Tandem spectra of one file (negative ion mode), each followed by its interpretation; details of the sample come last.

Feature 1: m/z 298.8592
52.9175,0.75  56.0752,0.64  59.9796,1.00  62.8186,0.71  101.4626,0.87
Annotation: Ion formula probably C6HCl2N2O2S3-. Some main peaks are unassigned, so the spectrum may be mixed.

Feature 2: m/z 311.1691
91.0491,0.01  108.9871,0.01  149.0973,0.04 [C10H13O-]  183.0124,0.02 [C8H7O3S-]  311.1691,1.00 [C17H27O3S- (precursor)]
Annotation: Ion C17H27O3S-, likely [M-H]- of C17H28O3S; structure open. This scan alone may not settle the call. (p = 0.73).

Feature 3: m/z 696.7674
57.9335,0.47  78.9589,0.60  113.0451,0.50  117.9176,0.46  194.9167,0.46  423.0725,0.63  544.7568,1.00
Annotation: Likely inorganic or metal-containing ion. (p = 0.65).

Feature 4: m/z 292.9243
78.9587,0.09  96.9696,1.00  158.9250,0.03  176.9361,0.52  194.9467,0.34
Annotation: Likely inorganic or metal-containing ion. (p = 0.80).

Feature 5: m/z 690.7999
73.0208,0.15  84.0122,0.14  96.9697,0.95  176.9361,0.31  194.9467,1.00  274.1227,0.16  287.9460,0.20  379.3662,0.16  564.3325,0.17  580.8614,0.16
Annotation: Likely inorganic or metal-containing ion. (p = 0.80).

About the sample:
Organism: Homo sapiens
MS platform: Thermo Q Exactive Orbitrap
Sample: strain: LNCaP AI; material: LNCaP AI cells; extract: butanol-methanol (1:1); method: negative polarity, reversed-phase C18; chromatography: Reversed phase; Acquity CSH C18 (100 x 2.1mm, 1.7um)
Data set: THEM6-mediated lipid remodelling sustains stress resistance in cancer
